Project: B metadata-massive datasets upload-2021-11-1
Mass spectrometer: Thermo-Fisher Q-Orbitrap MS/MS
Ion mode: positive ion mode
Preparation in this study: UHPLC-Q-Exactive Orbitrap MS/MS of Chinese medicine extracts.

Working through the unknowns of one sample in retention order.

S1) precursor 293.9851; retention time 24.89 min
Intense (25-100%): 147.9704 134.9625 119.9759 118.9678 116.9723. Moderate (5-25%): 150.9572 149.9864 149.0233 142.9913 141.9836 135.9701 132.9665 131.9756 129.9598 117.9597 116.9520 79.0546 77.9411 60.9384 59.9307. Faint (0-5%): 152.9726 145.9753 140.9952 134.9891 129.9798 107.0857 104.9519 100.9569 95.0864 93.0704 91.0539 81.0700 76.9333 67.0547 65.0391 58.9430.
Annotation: Reads as inorganic or metal-containing ion. Confidence 0.80.

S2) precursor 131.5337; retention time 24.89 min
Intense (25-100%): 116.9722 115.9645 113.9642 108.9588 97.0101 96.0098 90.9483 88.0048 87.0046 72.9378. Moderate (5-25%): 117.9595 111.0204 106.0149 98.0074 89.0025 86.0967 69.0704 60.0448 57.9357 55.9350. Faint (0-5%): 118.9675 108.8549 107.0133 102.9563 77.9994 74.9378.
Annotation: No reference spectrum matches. No formula scored well.

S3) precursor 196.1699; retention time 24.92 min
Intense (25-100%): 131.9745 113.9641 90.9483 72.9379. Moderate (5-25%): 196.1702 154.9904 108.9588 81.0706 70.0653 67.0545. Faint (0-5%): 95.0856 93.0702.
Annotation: Tentative composition C12H22NO+. This spectrum alone may not be enough to confirm it. Some main peaks are unassigned, so the spectrum may be mixed.

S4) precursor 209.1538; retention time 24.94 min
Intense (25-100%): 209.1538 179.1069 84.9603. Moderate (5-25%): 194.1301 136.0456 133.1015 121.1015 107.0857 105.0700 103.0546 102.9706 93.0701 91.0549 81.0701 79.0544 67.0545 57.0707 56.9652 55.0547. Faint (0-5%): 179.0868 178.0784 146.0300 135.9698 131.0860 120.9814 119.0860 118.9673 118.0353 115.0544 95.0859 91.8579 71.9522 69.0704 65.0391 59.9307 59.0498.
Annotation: C13H21O2+; most likely C13H20O2 as [M+H]+. No structure assigned. Confidence 0.87.
Peaks:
55.0547 C4H7+
57.0707 C4H9+
59.0498 C3H7O+
65.0391 C5H5+
67.0545 C5H7+
69.0704 C5H9+
79.0544 C6H7+
81.0701 C6H9+
91.0549 C7H7+
93.0701 C7H9+
95.0859 C7H11+
103.0546 C8H7+
105.0700 C8H9+
107.0857 C8H11+
119.0860 C9H11+
121.1015 C9H13+
131.0860 C10H11+
133.1015 C10H13+
179.1069 C11H15O2+
194.1301 C12H18O2+•
209.1538 precursor

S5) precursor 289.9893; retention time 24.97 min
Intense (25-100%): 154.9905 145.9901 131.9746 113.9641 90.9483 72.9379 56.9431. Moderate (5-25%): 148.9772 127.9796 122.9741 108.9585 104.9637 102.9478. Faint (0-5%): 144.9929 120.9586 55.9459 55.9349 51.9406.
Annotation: Reads as inorganic or metal-containing ion. Confidence 0.80.

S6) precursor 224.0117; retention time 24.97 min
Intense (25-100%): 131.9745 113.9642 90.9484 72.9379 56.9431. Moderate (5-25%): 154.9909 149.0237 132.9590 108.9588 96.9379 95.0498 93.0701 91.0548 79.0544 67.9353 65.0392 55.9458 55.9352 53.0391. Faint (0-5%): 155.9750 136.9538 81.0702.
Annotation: Reads as inorganic or metal-containing ion. Confidence 0.80.

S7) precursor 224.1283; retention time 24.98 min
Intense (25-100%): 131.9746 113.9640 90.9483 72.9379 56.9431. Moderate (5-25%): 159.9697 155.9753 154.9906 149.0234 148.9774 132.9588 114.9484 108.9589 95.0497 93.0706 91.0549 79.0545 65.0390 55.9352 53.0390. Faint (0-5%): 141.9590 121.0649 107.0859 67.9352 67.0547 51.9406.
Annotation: Tentative composition C12H18NO3+. This spectrum alone may not be enough to confirm it. Some main peaks are unassigned, so the spectrum may be mixed.

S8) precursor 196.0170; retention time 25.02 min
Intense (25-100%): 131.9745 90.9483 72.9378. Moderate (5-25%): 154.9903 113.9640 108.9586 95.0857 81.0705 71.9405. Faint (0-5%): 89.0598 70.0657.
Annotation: Reads as inorganic or metal-containing ion. Confidence 0.80.

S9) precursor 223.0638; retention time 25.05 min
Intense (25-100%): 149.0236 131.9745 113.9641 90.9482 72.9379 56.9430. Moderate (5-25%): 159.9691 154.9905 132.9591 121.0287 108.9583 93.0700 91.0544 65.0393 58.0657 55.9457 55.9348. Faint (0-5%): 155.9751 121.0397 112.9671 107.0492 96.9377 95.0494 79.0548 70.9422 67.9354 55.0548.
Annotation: Reads as iron adduct ion (FeC8H15N4+). Confidence 0.82.

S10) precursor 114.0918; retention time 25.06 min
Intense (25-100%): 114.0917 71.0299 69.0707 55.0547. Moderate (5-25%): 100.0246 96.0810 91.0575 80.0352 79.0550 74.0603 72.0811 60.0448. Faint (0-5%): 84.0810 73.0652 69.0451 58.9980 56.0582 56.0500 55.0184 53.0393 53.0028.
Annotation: [M+H]+ of C6H11NO; best candidate, uncertain: Caprolactam, OC1=NCCCCC1. Confidence 0.50.
Chance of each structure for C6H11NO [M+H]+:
Caprolactam, OC1=NCCCCC1 (50%)
not listed (50%)
Peaks:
53.0028 C3HO+
53.0393 C4H5+
55.0184 C3H3O+
55.0547 C4H7+
56.0500 C3H6N+
60.0448 C2H6NO+
69.0707 C5H9+
72.0811 C4H10N+
73.0652 C4H9O+
74.0603 C3H8NO+
79.0550 C6H7+
84.0810 C5H10N+
96.0810 C6H10N+
114.0917 precursor

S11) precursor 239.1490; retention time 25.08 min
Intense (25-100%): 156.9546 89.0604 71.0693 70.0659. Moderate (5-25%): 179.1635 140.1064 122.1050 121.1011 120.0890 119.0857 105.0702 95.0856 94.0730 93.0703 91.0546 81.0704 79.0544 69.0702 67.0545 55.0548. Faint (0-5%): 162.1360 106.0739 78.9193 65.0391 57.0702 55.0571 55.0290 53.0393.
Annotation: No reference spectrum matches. No formula scored well.

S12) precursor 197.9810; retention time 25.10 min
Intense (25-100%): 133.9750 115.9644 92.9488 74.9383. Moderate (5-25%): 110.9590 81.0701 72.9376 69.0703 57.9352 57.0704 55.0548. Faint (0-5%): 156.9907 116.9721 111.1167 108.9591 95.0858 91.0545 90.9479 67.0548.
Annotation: Reads as inorganic or metal-containing ion. Confidence 0.80.

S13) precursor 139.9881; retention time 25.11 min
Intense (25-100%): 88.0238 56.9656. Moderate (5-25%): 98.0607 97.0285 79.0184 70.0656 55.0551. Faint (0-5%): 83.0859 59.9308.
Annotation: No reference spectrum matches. No formula scored well.

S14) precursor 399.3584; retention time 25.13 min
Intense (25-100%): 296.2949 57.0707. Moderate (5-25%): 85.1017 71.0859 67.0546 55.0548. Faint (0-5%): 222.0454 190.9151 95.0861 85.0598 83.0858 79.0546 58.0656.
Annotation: [M+H]+ of C23H46N2O3; probably pendecamaine, CCCCCCCCCCCCCCCC(=O)NCCC[N+](C)(C)CC(=O)[O-] or a near isomer. Confidence 0.81.
Chance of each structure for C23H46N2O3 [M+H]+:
pendecamaine, CCCCCCCCCCCCCCCC(=O)NCCC[N+](C)(C)CC(=O)[O-] (81%)
not listed (19%)
Peaks:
55.0548 C4H7+
57.0707 C4H9+
67.0546 C5H7+
71.0859 C5H11+
79.0546 C6H7+
83.0858 C6H11+
85.1017 C6H13+
95.0861 C7H11+
296.2949 C19H38NO+

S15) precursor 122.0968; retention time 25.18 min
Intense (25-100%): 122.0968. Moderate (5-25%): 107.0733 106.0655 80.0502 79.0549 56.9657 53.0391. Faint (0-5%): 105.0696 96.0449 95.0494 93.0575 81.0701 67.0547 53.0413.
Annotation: [M+H]+ of C8H11N; best candidate, uncertain: 2,4,6-Trimethylpyridine, Cc1cc(C)nc(C)c1. Likely class: Pyridines and derivatives. Confidence 0.60.
Chance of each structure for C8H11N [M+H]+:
2,4,6-Trimethylpyridine, Cc1cc(C)nc(C)c1 (60%)
2,3,6-trimethylpyridine, Cc1ccc(C)c(C)n1 (6%)
not listed (34%)
Peaks:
53.0391 C4H5+
67.0547 C5H7+
79.0549 C6H7+
80.0502 C5H6N+
81.0701 C6H9+
93.0575 C6H7N+•
105.0696 C8H9+
106.0655 C7H8N+
107.0733 C7H9N+•
122.0968 precursor

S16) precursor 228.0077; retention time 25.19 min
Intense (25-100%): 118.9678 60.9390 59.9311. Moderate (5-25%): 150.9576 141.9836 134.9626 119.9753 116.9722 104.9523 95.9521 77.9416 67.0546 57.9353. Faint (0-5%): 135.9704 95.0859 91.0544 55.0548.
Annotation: Reads as inorganic or metal-containing ion. Confidence 0.80.
